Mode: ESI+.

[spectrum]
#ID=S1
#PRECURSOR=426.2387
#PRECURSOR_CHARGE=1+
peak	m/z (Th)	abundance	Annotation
1	279.171	37
2	267.149	121	C17H19N2O+
3	261.160	71	C15H21N2O2+
4	234.168	58
5	233.165	371	C14H21N2O+
6	166.086	35
7	121.084	72
8	120.081	999	C8H10N+
9	87.100	21
10	86.097	430	C5H12N+
Call: Tentatively Leu-Phe-Phe, CC(C)CC(N)C(=O)NC(Cc1ccccc1)C(=O)NC(Cc1ccccc1)C(=O)O or a related isomer (C24H31N3O4, [M+H]+). Likely class: Polypeptides. Confidence 0.53. Retention 3.2 min.
Chance of each structure for C24H31N3O4 [M+H]+: Phe-Leu-Phe, CC(C)CC(NC(=O)C(N)Cc1ccccc1)C(=O)NC(Cc1ccccc1)C(=O)O: 0.25 | Leu-Phe-Phe, CC(C)CC(N)C(=O)NC(Cc1ccccc1)C(=O)NC(Cc1ccccc1)C(=O)O: 0.14 | Phe-Phe-Leu, CC(C)CC(NC(=O)C(Cc1ccccc1)NC(=O)C(N)Cc1ccccc1)C(=O)O: 0.04 | Phe-Ile-Phe, CCC(C)C(NC(=O)C(N)Cc1ccccc1)C(=O)NC(Cc1ccccc1)C(=O)O: 0.03 | not listed: 0.54

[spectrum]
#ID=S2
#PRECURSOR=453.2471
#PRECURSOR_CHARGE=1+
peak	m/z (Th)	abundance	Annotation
1	453.247	357	precursor
2	367.382	61
3	340.163	252	C17H23N3NaO3+
4	245.186	95	C12H25N2O3+
5	231.170	63	C11H23N2O3+
6	227.079	118	C11H12N2NaO2+
7	197.129	88	C10H17N2O2+
8	183.113	58	C9H15N2O2+
9	181.074	195	C10H10N2Na+
10	178.780	49
11	172.985	51
12	132.102	68	C6H14NO2+
13	121.084	74
14	120.081	70	C8H10N+
15	116.071	77	C5H10NO2+
16	97.065	52	C6H9O+
17	91.890	114
18	86.097	999	C5H12N+
19	84.081	112	C5H10N+
20	72.081	508	C4H10N+
21	70.065	149	C4H8N+
22	66.906	41
23	61.971	42
24	60.995	41
Call: Tentatively CCC(C)C(N)C(=O)NC(Cc1c[nH]c2ccccc12)C(=O)NC(CC(C)C)C(=O)O or a related isomer (C23H34N4O4, [M+Na]+). Likely class: Polypeptides. Another ion of the same compound would help confirm this. Confidence 0.51. Retention 3.2 min.

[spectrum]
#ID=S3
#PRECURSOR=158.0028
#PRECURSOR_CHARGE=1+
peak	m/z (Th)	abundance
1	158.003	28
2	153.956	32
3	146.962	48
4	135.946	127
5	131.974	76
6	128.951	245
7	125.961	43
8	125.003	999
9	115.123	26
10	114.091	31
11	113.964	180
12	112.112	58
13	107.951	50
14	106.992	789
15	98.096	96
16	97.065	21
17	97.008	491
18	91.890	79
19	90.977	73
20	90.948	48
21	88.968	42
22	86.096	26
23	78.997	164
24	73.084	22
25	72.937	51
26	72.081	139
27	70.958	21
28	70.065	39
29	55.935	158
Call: No confident formula. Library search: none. Retention 3.3 min.

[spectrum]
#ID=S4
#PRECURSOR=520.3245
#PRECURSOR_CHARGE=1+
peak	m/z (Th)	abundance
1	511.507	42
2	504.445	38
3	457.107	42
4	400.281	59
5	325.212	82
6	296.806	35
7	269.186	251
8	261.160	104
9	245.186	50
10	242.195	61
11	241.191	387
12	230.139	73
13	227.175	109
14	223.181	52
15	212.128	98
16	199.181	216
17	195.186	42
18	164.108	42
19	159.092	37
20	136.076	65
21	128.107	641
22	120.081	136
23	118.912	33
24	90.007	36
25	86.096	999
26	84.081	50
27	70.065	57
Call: By mass alone: 136.076 C8H10NO+, 128.107 C7H14NO+, 120.081 C8H10N+, 86.096 C5H12N+, 84.081 C5H10N+, 70.065 C4H8N+. No confident formula. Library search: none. Retention 3.3 min.

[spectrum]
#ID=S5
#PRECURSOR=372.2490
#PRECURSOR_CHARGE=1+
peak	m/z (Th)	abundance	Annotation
1	372.250	250	precursor
2	315.079	59
3	309.667	60
4	283.200	59
5	259.166	160	C12H23N2O4+
6	241.156	167	C12H21N2O3+
7	224.811	54
8	187.978	54
9	132.102	123	C6H14NO2+
10	129.102	999
11	90.977	67
12	86.097	583	C5H12N+
13	85.065	68	C5H9O+
14	84.081	394	C5H10N+
15	70.900	42
16	68.994	49
17	57.070	57	C4H9+
18	54.028	43
Call: C18H34N3O5+; most likely C18H33N3O5 as [M+H]+. No structure assigned. Likely class: Carboxylic acids and derivatives. Confidence 0.89. Retention 3.3 min.

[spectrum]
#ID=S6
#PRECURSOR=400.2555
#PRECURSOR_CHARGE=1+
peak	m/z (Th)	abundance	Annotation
1	400.255	730	precursor
2	369.782	70
3	288.175	94
4	287.171	999	C12H23N4O4+
5	263.954	64
6	241.166	104	C11H21N4O2+
7	228.122	83	C11H18NO4+
8	225.196	61	C13H25N2O+
9	222.805	70
10	176.152	57
11	132.102	85	C6H14NO2+
12	129.102	75
13	112.087	208	C5H10N3+
14	101.060	66	C5H9O2+
15	86.097	330	C5H12N+
16	84.081	78	C5H10N+
17	74.029	46
18	73.980	45
19	72.081	82	C4H10N+
20	71.086	88	C5H11+
21	70.065	349	C4H8N+
22	57.059	50
23	55.055	56	C4H7+
Call: Ion formula probably C18H34N5O5+. Likely class: Carboxylic acids and derivatives. Confidence 0.83. Retention 3.3 min.

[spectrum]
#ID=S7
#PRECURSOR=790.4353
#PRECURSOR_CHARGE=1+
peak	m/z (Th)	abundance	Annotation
1	763.161	68
2	677.815	76
3	576.084	65
4	554.172	73
5	494.953	71
6	390.690	64
7	389.343	63	C26H45O2+
8	384.211	77
9	326.171	263	C15H24N3O5+
10	308.856	67
11	298.176	78	C14H24N3O4+
12	229.190	67
13	214.090	82
14	213.087	999	C9H13N2O4+
15	201.123	85	C9H17N2O3+
16	185.093	169	C8H13N2O3+
17	173.129	211	C8H17N2O2+
18	155.118	63	C8H15N2O+
19	141.103	73	C7H13N2O+
20	129.102	77
21	120.081	84	C8H10N+
22	86.097	391	C5H12N+
23	86.060	110	C4H8NO+
24	84.081	97	C5H10N+
25	72.081	170	C4H10N+
26	71.069	63
27	70.065	839	C4H8N+
28	54.082	49
Call: C38H60N7O11+; most likely C38H59N7O11 as [M+H]+. No structure assigned. Confidence 0.88. Retention 3.4 min.

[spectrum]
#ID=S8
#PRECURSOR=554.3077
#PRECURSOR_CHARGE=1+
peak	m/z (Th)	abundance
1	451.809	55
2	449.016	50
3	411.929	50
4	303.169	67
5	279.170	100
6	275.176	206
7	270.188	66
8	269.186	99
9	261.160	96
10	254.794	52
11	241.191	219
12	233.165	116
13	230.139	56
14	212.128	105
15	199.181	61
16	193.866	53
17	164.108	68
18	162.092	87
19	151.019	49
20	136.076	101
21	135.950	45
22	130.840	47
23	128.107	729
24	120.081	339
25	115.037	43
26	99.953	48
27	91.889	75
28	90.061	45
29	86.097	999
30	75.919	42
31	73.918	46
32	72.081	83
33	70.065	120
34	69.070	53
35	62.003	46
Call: By mass alone: 164.108 C10H14NO+, 136.076 C8H10NO+, 128.107 C7H14NO+, 120.081 C8H10N+, 86.097 C5H12N+, 72.081 C4H10N+, 70.065 C4H8N+, 69.070 C5H9+. Tentative formulas, best first: C27H44N3O9+ 0.20. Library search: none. Retention 3.4 min.

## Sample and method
Organism or sample type: Bacteroides thetatiotaomicron
MS platform: Q Exactive
Preparation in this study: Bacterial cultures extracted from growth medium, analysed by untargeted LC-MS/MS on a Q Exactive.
Treatment: no bile acids (control)
Strain: G000011065 | Bacteroides thetaiotaomicron ATCC 29741
Material: bacterial culture
Time: 0 h
Data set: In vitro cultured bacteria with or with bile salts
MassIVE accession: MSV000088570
